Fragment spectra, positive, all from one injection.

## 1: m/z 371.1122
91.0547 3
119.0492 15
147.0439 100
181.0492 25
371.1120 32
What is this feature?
Likely formula C20H18O7 ([M+H]+, ion C20H19O7+). Estimated probability 0.75. CE 27.5.
Chance of each structure for C20H18O7 [M+H]+: 0.11 COc1cc(C=CC(=O)OC(=O)C=Cc2ccc(O)cc2)cc(OC)c1O; 0.05 COc1cc(C=CC(=O)Oc2ccc(C=CC(=O)O)cc2)cc(OC)c1O (in silico); 0.03 COc1cc(C=CC(=O)O)cc(OC)c1OC(=O)C=Cc1ccc(O)cc1 (in silico); 0.81 something else
Annotated peaks: 119.0492 = C8H7O+; 147.0439 = C9H7O2+; 181.0492 = C9H9O4+; 371.1120 = C20H19O7+ (precursor)

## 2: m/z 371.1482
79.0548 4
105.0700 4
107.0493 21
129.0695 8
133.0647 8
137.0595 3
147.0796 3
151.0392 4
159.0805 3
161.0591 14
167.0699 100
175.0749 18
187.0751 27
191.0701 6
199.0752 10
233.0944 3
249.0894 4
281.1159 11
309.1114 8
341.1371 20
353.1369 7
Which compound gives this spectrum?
Ion formula probably C21H23O6+. Estimated probability 0.88. CE 27.5.
Chance of each structure for C21H24O7 [M+H-H2O]+: 0.20 Simulanol, COc1cc(C2Oc3c(OC)cc(C=CCO)cc3C2CO)cc(OC)c1O; 0.80 something else
Annotated peaks: 79.0548 = C6H7+; 107.0493 = C7H7O+; 129.0695 = C10H9+; 133.0647 = C9H9O+; 161.0591 = C10H9O2+; 167.0699 = C9H11O3+; 175.0749 = C11H11O2+; 187.0751 = C12H11O2+; 191.0701 = C11H11O3+; 199.0752 = C13H11O2+; 309.1114 = C19H17O4+; 341.1371 = C20H21O5+

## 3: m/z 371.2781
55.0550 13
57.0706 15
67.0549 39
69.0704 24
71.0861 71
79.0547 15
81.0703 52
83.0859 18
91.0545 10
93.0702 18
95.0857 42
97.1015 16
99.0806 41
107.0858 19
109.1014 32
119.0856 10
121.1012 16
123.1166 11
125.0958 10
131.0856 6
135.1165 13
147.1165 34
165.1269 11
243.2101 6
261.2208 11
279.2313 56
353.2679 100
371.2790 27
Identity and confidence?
Likely formula C21H38O5 ([M+H]+, ion C21H39O5+). Estimated probability 0.71. CE 27.5.
Annotated peaks: 55.0550 = C4H7+; 57.0706 = C4H9+; 67.0549 = C5H7+; 69.0704 = C5H9+; 71.0861 = C5H11+; 79.0547 = C6H7+; 81.0703 = C6H9+; 83.0859 = C6H11+; 91.0545 = C7H7+; 93.0702 = C7H9+; 95.0857 = C7H11+; 97.1015 = C7H13+; 99.0806 = C6H11O+; 107.0858 = C8H11+; 109.1014 = C8H13+; 119.0856 = C9H11+; 121.1012 = C9H13+; 123.1166 = C9H15+; 125.0958 = C8H13O+; 131.0856 = C10H11+; 135.1165 = C10H15+; 147.1165 = C11H15+; 165.1269 = C11H17O+; 243.2101 = C18H27+; 261.2208 = C18H29O+; 279.2313 = C18H31O2+; 353.2679 = C21H37O4+; 371.2790 = C21H39O5+ (precursor)

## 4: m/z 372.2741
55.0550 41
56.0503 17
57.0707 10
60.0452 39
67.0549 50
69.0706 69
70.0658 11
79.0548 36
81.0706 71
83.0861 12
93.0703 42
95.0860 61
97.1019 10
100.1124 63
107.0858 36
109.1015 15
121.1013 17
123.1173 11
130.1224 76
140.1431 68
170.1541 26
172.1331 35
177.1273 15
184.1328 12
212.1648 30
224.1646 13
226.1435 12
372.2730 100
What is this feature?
Likely formula C20H37NO5 ([M+H]+, ion C20H38NO5+). Estimated probability 0.70. CE 27.5.
Annotated peaks: 55.0550 = C4H7+; 56.0503 = C3H6N+; 57.0707 = C4H9+; 60.0452 = C2H6NO+; 67.0549 = C5H7+; 69.0706 = C5H9+; 70.0658 = C4H8N+; 79.0548 = C6H7+; 81.0706 = C6H9+; 83.0861 = C6H11+; 93.0703 = C7H9+; 95.0860 = C7H11+; 97.1019 = C7H13+; 100.1124 = C6H14N+; 107.0858 = C8H11+; 109.1015 = C8H13+; 121.1013 = C9H13+; 123.1173 = C9H15+; 130.1224 = C7H16NO+; 140.1431 = C9H18N+; 170.1541 = C10H20NO+; 172.1331 = C9H18NO2+; 177.1273 = C12H17O+; 184.1328 = C10H18NO2+; 212.1648 = C12H22NO2+; 224.1646 = C13H22NO2+; 226.1435 = C12H20NO3+; 372.2730 = C20H38NO5+ (precursor)

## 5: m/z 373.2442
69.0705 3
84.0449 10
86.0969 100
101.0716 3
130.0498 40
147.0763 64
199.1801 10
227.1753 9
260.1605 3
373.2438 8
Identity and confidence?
Tentatively Ile-Ile-Gln, CCC(C)C(N)C(=O)NC(C(=O)NC(CCC(N)=O)C(=O)O)C(C)CC or a related isomer (C17H32N4O5, [M+H]+). Estimated probability 0.52. CE 27.5.
Chance of each structure for C17H32N4O5 [M+H]+: 0.12 Ile-Ile-Gln, CCC(C)C(N)C(=O)NC(C(=O)NC(CCC(N)=O)C(=O)O)C(C)CC; 0.04 Ile-Leu-Gln, CCC(C)C(N)C(=O)NC(CC(C)C)C(=O)NC(CCC(N)=O)C(=O)O; 0.03 Leu-Leu-Gln, CC(C)CC(N)C(=O)NC(CC(C)C)C(=O)NC(CCC(N)=O)C(=O)O; 0.81 something else
Annotated peaks: 84.0449 = C4H6NO+; 86.0969 = C5H12N+; 130.0498 = C5H8NO3+; 147.0763 = C5H11N2O3+; 199.1801 = C11H23N2O+; 227.1753 = C12H23N2O2+; 373.2438 = C17H33N4O5+ (precursor)

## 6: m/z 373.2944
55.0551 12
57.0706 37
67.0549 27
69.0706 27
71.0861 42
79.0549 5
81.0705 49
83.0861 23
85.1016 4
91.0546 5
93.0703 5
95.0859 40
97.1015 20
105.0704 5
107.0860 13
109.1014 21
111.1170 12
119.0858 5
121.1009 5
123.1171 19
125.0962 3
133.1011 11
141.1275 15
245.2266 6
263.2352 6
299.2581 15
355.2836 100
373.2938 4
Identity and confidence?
Likely the lipid MG 18:1;O (C21H40O5, [M+H]+). Estimated probability 0.89. CE 27.5.
Annotated peaks: 55.0551 = C4H7+; 57.0706 = C4H9+; 67.0549 = C5H7+; 69.0706 = C5H9+; 71.0861 = C5H11+; 79.0549 = C6H7+; 81.0705 = C6H9+; 83.0861 = C6H11+; 85.1016 = C6H13+; 91.0546 = C7H7+; 93.0703 = C7H9+; 95.0859 = C7H11+; 97.1015 = C7H13+; 105.0704 = C8H9+; 107.0860 = C8H11+; 109.1014 = C8H13+; 111.1170 = C8H15+; 119.0858 = C9H11+; 121.1009 = C9H13+; 123.1171 = C9H15+; 133.1011 = C10H13+; 141.1275 = C9H17O+; 245.2266 = C18H29+; 299.2581 = C18H35O3+; 355.2836 = C21H39O4+; 373.2938 = C21H41O5+ (precursor)

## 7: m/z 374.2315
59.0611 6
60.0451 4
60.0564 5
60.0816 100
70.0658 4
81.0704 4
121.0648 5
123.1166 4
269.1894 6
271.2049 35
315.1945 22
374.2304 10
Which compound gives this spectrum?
Ion formula probably C22H32NO4+. Estimated probability 0.70. CE 27.5.
Annotated peaks: 60.0816 = C3H10N+; 70.0658 = C4H8N+; 81.0704 = C6H9+; 121.0648 = C8H9O+; 123.1166 = C9H15+; 269.1894 = C19H25O+; 271.2049 = C19H27O+; 315.1945 = C20H27O3+; 374.2304 = C22H32NO4+ (precursor)

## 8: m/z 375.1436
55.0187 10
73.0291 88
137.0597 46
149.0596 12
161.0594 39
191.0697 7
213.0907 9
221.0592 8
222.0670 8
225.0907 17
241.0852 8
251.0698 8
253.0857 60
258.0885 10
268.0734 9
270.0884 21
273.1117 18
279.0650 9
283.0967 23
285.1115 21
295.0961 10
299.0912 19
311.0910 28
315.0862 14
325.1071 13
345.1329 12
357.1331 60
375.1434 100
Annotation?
Tentatively COc1cc(C2Oc3c(OC)cc(C(=O)CCO)cc3C2CO)ccc1O or a related isomer (C20H22O7, [M+H]+). Estimated probability 0.50. CE 27.5.
Chance of each structure for C20H22O7 [M+H]+: 0.36 COc1cc(C2Oc3c(OC)cc(C(=O)CCO)cc3C2CO)ccc1O; 0.64 something else
Annotated peaks: 55.0187 = C3H3O+; 73.0291 = C3H5O2+; 137.0597 = C8H9O2+; 149.0596 = C9H9O2+; 161.0594 = C10H9O2+; 191.0697 = C11H11O3+; 213.0907 = C14H13O2+; 225.0907 = C15H13O2+; 241.0852 = C15H13O3+; 253.0857 = C16H13O3+; 258.0885 = C15H14O4+•; 270.0884 = C16H14O4+•; 273.1117 = C16H17O4+; 279.0650 = C17H11O4+; 283.0967 = C17H15O4+; 285.1115 = C17H17O4+; 295.0961 = C18H15O4+; 299.0912 = C17H15O5+; 311.0910 = C18H15O5+; 315.0862 = C17H15O6+; 325.1071 = C19H17O5+; 345.1329 = C19H21O6+; 357.1331 = C20H21O6+; 375.1434 = C20H23O7+ (precursor)

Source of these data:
Organism listed for the study: Oryza sativa
MS platform: Q Exactive
Title: Reference metabolome of Oryza sativa, several tissues, redundant spectra removed
